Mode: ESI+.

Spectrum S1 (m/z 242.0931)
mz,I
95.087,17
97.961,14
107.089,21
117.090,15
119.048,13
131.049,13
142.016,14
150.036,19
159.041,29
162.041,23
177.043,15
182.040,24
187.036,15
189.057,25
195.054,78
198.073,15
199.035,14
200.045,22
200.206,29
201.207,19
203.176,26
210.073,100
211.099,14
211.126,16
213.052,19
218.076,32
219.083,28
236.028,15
Precursor loses C3H6 to 200.045. RT = 8.3 min

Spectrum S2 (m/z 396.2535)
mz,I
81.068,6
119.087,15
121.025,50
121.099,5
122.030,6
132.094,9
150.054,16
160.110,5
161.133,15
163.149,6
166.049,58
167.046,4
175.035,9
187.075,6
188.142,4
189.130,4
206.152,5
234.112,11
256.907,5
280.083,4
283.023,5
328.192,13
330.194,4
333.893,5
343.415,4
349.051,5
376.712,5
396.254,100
Likely formula C25H33NO3 ([M+H]+, ion C25H34NO3+). A better scan would help confirm this. Estimated probability 0.76. RT = 8.4 min.
Peak formulas, by exact mass: 150.054 C8H8NO2+; 166.049 C8H8NO3+; 187.075 C12H11O2+; 188.142 C13H18N+; 206.152 C13H20NO+ loss of C12H14O2; 234.112 C13H16NO3+ loss of C12H18; 328.192 C20H26NO3+ loss of C5H8; 396.254 precursor

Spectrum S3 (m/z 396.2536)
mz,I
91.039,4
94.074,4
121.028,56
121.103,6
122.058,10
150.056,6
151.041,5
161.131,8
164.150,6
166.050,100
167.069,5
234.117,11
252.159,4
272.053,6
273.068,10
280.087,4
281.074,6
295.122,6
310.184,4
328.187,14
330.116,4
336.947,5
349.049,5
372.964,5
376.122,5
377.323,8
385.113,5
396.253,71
Likely formula C25H33NO3 ([M+H]+, ion C25H34NO3+). A better scan would help confirm this. Estimated probability 0.76. RT = 8.4 min.
Peak formulas, by exact mass: 91.039 C3H7O3+; 121.028 C7H5O2+; 150.056 C8H8NO2+; 161.131 C12H17+; 166.050 C8H8NO3+; 167.069 C9H11O3+; 252.159 C14H22NO3+ loss of C11H12; 328.187 C20H26NO3+ loss of C5H8; 396.253 precursor

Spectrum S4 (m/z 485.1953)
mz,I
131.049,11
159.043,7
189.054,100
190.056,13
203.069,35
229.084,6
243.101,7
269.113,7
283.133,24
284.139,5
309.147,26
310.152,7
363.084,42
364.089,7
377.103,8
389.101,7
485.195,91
Likely formula C30H28O6 ([M+H]+, ion C30H29O6+). Class: Coumarins and derivatives. Estimated probability 0.89. RT = 8.4 min.
Peak formulas, by exact mass: 131.049 C9H7O+; 159.043 C10H7O2+; 189.054 C11H9O3+; 203.069 C12H11O3+; 229.084 C14H13O3+; 243.101 C15H15O3+; 283.133 C18H19O3+; 309.147 C20H21O3+ loss of C10H8O3; 363.084 C21H15O6+ loss of C9H14; 377.103 C22H17O6+ loss of C8H12; 389.101 C23H17O6+ loss of C7H12; 485.195 precursor

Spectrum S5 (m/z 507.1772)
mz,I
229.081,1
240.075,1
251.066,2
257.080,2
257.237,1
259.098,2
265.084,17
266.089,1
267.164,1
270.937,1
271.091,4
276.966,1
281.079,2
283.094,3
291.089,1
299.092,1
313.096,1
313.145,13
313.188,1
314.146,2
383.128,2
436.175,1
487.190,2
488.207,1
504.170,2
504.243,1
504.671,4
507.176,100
Ion formula probably C30H28NaO6+. A better scan would help confirm this. Estimated probability 0.81. RT = 8.4 min.
Peak formulas, by exact mass: 229.081 C12H14NaO3+; 251.066 C14H12NaO3+; 271.091 C14H16NaO4+; 299.092 C17H15O5+; 383.128 C25H19O4+ loss of C5H9NaO2; 507.176 precursor

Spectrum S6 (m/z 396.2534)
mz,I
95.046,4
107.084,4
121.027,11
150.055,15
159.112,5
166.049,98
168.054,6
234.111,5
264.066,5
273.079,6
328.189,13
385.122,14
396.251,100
Ion formula probably C25H34NO3+. A better scan would help confirm this. Estimated probability 0.88. RT = 8.4 min.
Peak formulas, by exact mass: 107.084 C8H11+; 121.027 C7H5O2+; 150.055 C8H8NO2+; 166.049 C8H8NO3+; 234.111 C13H16NO3+ loss of C12H18; 328.189 C20H26NO3+ loss of C5H8; 396.251 precursor

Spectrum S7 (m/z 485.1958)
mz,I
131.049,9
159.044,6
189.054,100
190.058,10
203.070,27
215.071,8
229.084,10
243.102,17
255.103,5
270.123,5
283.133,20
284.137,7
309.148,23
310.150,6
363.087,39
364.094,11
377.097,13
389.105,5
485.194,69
Likely formula C30H28O6 ([M+H]+, ion C30H29O6+). Class: Coumarins and derivatives. Estimated probability 0.89. RT = 8.5 min.
Peak formulas, by exact mass: 131.049 C9H7O+; 159.044 C10H7O2+; 189.054 C11H9O3+; 203.070 C12H11O3+; 229.084 C14H13O3+; 243.102 C15H15O3+; 283.133 C18H19O3+; 309.148 C20H21O3+ loss of C10H8O3; 363.087 C21H15O6+ loss of C9H14; 377.097 C22H17O6+ loss of C8H12; 485.194 precursor

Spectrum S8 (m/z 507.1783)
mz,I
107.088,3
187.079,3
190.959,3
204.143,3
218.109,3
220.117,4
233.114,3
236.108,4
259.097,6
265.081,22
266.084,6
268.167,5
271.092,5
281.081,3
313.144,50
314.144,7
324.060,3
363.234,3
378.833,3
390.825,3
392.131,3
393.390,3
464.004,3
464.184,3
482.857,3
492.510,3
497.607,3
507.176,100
Likely formula C30H28O6 ([M+Na]+, ion C30H28NaO6+). A better scan would help confirm this. Estimated probability 0.77. RT = 8.5 min.
Candidates for C30H28O6 [M+Na]+, with the chance of each: 14% COc1ccc2ccc(=O)oc2c1C=CC1(C)CCC(C)=CC1c1c(OC)ccc2ccc(=O)oc12; 9% COc1ccc2ccc(=O)oc2c1C=CC1(C)CC(C)C=CC1c1c(OC)ccc2ccc(=O)oc12; 77% other
Peak formulas, by exact mass: 259.097 C15H15O4+; 265.081 C15H14NaO3+; 271.092 C14H16NaO4+; 281.081 C17H13O4+; 313.144 C19H21O4+ loss of C11H7NaO2; 507.176 precursor

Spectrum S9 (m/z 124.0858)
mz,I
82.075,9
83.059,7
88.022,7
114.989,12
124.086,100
Ion formula C6H10N3+; adduct and structure open. A better scan would help confirm this. RT = 8.5 min

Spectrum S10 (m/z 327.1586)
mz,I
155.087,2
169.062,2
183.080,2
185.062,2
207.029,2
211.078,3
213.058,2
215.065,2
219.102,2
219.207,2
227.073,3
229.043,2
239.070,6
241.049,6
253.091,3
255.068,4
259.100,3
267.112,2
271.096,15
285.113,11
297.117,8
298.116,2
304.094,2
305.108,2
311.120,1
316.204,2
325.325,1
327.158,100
Ion formula probably C20H23O4+. A better scan would help confirm this. RT = 8.5 min

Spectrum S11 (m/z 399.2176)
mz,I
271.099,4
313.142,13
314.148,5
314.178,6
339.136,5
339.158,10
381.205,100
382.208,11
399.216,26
Ion formula probably C24H31O5+. Estimated probability 0.57. RT = 8.5 min.
Candidates for C24H30O5 [M+H]+, with the chance of each: 8% CCCCCc1cc(=O)oc2c3c(c(C(=O)CC(C)C)c(O)c12)OC(C)(C)C=C3; 6% Mammea C/AB cyclo D, CCCCCc1cc(=O)oc2c3c(c(C(=O)C(C)CC)c(O)c12)OC(C)(C)C=C3; 86% other
Peak formulas, by exact mass: 313.142 C19H21O4+ loss of C5H10O; 339.158 C21H23O4+ loss of C3H8O; 381.205 C24H29O4+ loss of H2O; 399.216 precursor

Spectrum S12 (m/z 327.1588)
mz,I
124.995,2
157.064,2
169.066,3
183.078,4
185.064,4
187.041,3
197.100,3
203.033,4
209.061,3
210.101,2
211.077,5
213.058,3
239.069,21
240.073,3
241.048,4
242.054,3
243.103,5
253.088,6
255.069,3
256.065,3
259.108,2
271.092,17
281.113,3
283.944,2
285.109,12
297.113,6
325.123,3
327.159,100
Ion formula C20H23O4+; adduct and structure open. RT = 8.5 min

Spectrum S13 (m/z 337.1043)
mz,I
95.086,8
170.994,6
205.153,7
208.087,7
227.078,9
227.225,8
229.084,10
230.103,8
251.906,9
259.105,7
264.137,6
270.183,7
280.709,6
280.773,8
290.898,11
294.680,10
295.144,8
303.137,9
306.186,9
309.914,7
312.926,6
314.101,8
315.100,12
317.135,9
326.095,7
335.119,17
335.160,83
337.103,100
By mass alone: 95.086 C7H11+. RT = 8.6 min

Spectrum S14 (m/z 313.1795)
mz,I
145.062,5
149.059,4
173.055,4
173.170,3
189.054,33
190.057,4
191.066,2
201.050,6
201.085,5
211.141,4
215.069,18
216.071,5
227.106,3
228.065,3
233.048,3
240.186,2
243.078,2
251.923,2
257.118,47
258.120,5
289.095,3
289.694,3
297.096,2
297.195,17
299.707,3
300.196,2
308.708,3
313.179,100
Likely formula C20H24O3 ([M+H]+, ion C20H25O3+). Estimated probability 0.80. RT = 8.6 min.
Peak formulas, by exact mass: 149.059 C9H9O2+ loss of C11H16O; 189.054 C11H9O3+ loss of C9H16; 215.069 C13H11O3+ loss of C7H14; 227.106 C15H15O2+ loss of C5H10O; 257.118 C16H17O3+ loss of C4H8; 313.179 precursor

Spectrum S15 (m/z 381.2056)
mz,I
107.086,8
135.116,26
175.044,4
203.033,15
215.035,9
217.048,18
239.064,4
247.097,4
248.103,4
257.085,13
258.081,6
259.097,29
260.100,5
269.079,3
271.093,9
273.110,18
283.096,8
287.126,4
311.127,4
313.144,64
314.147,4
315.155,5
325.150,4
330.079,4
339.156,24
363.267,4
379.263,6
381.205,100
Likely formula C24H28O4 ([M+H]+, ion C24H29O4+). Estimated probability 0.76. RT = 8.7 min.
Peak formulas, by exact mass: 107.086 C8H11+; 135.116 C10H15+; 203.033 C11H7O4+ loss of C13H22; 217.048 C12H9O4+ loss of C12H20; 247.097 C14H15O4+ loss of C10H14; 259.097 C15H15O4+ loss of C9H14; 269.079 C16H13O4+ loss of C8H16; 273.110 C16H17O4+ loss of C8H12; 283.096 C17H15O4+ loss of C7H14; 287.126 C17H19O4+ loss of C7H10; 311.127 C19H19O4+ loss of C5H10; 313.144 C19H21O4+ loss of C5H8; 339.156 C21H23O4+ loss of C3H6; 381.205 precursor

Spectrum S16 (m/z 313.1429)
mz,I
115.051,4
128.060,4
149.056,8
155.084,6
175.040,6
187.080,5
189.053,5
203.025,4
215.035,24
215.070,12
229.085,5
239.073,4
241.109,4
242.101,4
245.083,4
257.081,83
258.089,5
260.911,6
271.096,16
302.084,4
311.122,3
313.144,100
Likely formula C19H20O4 ([M+H]+, ion C19H21O4+). Estimated probability 0.85. RT = 8.7 min.
Peak formulas, by exact mass: 155.084 C12H11+ loss of C7H10O4; 189.053 C11H9O3+ loss of C8H12O; 215.070 C13H11O3+ loss of C6H10O; 229.085 C14H13O3+ loss of C5H8O; 257.081 C15H13O4+ loss of C4H8; 271.096 C16H15O4+ loss of C3H6; 313.144 precursor

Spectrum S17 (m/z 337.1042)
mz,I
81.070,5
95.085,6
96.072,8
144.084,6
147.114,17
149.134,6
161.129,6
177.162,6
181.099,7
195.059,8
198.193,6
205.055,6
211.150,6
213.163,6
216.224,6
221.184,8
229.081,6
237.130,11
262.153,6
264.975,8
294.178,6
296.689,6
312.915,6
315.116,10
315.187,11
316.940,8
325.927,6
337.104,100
Ion formula probably C18H18NaO5+. RT = 8.7 min

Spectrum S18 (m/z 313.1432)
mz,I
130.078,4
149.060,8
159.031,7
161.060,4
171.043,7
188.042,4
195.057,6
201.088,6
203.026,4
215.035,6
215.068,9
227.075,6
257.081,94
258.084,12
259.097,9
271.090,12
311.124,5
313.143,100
Likely formula C19H20O4 ([M+H]+, ion C19H21O4+). Estimated probability 0.81. RT = 8.7 min.
Peak formulas, by exact mass: 149.060 C9H9O2+ loss of C10H12O2; 161.060 C10H9O2+ loss of C9H12O2; 171.043 C11H7O2+ loss of C8H14O2; 215.035 C12H7O4+ loss of C7H14; 215.068 C13H11O3+ loss of C6H10O; 257.081 C15H13O4+ loss of C4H8; 259.097 C15H15O4+ loss of C4H6; 313.143 precursor

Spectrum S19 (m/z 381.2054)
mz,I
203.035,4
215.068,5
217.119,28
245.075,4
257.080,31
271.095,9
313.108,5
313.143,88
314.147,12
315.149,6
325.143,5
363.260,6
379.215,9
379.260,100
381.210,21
Ion formula probably C24H29O4+. A better scan would help confirm this. RT = 8.7 min

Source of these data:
Species: Citrus sinensis
Mass spectrometer: maXis 4G
Preparation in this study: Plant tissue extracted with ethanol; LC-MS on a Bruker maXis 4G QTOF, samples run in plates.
Genotype: rootstock: Swingle
Health: Sick
Material: Roots
Hlb disease rating: 3.5
Strain: Hamlin
Project: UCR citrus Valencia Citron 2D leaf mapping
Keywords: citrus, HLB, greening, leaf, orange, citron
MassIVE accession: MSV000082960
